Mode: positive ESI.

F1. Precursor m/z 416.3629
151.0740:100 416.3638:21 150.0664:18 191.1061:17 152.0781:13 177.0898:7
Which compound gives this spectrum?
Formula candidates: C26H46N3O+, score 0.11. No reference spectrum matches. Elutes at 623 s.

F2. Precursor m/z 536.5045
264.2672:100(C18H34N+) 236.2363:31(C16H30N+) 262.2508:29(C18H32N+) 282.2779:22(C18H36NO+) 265.2712:22 252.2678:13(C17H34N+) 336.8036:9 318.7892:9
381.7983:8 254.2478:7(C16H32NO+) 426.7943:7 518.4930:6(C34H64NO2+ (loss of H2O)) 263.2560:5 280.2594:5(C18H34NO+) 237.2372:5 283.2818:4
250.2491:4(C17H32N+)
What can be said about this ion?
A weak lead: Cer 34:2;O2, C34H65NO3, [M+H]+. Estimated probability 0.51. Elutes at 622 s.

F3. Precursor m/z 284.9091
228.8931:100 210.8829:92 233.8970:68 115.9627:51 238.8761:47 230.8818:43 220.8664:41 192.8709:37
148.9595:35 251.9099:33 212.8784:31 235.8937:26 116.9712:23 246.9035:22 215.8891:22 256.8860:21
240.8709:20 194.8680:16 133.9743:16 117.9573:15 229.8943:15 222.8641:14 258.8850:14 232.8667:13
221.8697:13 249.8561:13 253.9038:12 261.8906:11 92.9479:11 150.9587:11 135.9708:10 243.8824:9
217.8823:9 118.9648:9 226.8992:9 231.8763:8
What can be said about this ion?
Likely inorganic or metal-containing ion. Estimated probability 0.80. Elutes at 627 s.

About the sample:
Species: Mus musculus
MS platform: impact
Study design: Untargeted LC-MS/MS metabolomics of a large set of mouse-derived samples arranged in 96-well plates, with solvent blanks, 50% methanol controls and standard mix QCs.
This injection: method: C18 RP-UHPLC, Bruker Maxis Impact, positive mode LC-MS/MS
